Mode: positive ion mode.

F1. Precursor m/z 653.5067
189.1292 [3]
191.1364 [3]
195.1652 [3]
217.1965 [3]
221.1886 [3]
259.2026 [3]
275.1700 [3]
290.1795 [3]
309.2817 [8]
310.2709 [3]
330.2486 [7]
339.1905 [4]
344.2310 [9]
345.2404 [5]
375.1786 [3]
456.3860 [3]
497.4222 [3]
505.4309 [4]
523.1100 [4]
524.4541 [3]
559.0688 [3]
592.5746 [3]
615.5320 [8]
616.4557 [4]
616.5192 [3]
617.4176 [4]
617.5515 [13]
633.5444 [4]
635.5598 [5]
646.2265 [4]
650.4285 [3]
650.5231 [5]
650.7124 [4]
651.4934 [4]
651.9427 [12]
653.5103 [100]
Ion formula probably C40H70NaO5+. This ion alone may not settle the call. Retention time: 871 s.

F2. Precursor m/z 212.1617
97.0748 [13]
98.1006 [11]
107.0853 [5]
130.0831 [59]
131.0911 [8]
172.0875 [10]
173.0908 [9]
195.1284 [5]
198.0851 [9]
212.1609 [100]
Composition C12H22NO2+; not identified further. This scan alone may not settle the call. Retention time: 874 s.

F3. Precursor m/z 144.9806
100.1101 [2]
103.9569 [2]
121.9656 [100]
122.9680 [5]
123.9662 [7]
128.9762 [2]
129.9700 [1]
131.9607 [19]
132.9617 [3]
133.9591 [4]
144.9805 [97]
Reads as inorganic or metal-containing ion. Retention time: 877 s.

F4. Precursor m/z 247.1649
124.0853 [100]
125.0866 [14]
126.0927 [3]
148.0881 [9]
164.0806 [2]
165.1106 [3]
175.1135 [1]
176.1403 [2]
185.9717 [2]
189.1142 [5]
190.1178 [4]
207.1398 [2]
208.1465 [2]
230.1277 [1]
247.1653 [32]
Ion formula probably C12H19N6+. This scan alone may not settle the call. Retention time: 877 s.
Peak formulas, by exact mass: 247.1653: precursor; 124.0853: C6H10N3+

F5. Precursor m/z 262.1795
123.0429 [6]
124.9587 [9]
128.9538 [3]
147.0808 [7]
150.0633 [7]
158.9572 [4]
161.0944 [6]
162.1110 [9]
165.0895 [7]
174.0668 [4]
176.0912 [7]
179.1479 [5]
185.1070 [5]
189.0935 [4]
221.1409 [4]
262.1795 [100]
Ion formula probably C16H24NO2+. This scan alone may not settle the call. Retention time: 879 s.

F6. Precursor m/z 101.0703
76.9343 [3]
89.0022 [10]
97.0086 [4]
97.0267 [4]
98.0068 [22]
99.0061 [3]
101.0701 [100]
Ion formula probably C4H9N2O+. This scan alone may not settle the call. Retention time: 880 s.

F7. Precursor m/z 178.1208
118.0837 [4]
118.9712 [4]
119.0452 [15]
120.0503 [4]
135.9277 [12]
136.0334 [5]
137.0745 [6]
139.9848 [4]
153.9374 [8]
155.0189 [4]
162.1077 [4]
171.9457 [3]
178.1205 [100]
Composition C11H16NO+; not identified further. This scan alone may not settle the call. Retention time: 881 s.

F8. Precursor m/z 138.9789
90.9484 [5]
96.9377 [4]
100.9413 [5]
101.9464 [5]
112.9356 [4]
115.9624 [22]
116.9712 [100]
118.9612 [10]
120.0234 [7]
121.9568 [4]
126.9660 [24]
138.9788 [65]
Reads as inorganic or metal-containing ion. Retention time: 882 s.

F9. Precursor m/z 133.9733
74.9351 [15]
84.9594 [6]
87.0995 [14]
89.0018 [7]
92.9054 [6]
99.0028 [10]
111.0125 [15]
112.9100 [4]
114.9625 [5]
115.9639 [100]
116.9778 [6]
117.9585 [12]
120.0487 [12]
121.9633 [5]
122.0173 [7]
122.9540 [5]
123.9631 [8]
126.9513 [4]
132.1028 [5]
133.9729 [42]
Ion formula probably C3H4NOS2+. This scan alone may not settle the call. Retention time: 883 s.

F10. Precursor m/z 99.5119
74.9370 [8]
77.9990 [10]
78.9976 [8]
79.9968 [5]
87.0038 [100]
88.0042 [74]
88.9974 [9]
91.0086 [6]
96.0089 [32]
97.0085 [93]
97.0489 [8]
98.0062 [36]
Not annotated. Retention time: 884 s.

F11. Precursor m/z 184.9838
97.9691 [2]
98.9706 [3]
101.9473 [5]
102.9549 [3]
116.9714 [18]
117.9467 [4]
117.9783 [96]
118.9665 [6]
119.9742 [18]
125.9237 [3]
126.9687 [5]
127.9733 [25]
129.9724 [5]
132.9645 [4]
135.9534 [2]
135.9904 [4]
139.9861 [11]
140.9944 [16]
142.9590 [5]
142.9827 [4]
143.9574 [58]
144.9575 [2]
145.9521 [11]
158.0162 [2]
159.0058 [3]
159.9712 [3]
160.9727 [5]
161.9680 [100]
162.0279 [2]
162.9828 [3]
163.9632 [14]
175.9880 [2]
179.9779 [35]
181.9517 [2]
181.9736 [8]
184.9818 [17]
Reads as inorganic or metal-containing ion. Retention time: 884 s.

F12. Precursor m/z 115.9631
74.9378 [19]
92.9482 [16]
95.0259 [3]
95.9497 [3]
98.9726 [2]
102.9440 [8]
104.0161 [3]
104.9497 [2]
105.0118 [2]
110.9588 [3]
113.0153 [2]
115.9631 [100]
Reads as inorganic or metal-containing ion. This scan alone may not settle the call. Retention time: 884 s.

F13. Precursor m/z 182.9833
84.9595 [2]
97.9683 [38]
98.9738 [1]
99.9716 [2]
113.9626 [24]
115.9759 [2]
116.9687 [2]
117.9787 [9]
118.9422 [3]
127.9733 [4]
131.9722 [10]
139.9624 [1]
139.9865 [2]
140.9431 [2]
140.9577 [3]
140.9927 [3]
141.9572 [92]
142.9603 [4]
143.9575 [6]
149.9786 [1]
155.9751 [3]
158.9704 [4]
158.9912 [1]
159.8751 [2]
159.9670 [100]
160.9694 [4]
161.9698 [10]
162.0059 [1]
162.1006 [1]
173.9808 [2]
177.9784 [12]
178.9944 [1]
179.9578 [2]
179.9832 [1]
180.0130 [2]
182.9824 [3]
Reads as inorganic or metal-containing ion. Retention time: 886 s.

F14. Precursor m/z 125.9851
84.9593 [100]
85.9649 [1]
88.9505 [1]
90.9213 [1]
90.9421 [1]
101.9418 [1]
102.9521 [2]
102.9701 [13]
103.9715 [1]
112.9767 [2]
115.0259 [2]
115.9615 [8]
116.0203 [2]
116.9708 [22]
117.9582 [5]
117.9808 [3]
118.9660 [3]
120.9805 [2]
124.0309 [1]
Reads as inorganic or metal-containing ion. Retention time: 886 s.

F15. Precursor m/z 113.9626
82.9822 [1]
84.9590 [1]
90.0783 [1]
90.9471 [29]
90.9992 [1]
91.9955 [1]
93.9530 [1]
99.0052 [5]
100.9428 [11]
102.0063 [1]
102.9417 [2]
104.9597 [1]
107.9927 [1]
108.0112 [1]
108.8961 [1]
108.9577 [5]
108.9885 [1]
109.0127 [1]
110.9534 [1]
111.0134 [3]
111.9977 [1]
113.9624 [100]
Probably not a sample metabolite as such: iron adduct ion, FeC2H4NO+. This scan alone may not settle the call. Retention time: 887 s.

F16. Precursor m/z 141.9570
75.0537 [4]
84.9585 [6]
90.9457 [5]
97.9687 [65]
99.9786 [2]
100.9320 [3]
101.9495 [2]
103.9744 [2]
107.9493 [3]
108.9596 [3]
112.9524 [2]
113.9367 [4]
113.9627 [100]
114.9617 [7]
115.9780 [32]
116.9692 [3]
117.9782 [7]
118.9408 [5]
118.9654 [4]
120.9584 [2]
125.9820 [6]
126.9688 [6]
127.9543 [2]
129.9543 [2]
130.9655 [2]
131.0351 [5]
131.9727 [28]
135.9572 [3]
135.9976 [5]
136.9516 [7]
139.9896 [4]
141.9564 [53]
Reads as inorganic or metal-containing ion. Retention time: 887 s.

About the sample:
Organism or sample type: Mus musculus
Instrument: maXis
Preparation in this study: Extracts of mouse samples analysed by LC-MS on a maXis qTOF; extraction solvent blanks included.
Model: MUP-uPA
Genotype: wild type
Data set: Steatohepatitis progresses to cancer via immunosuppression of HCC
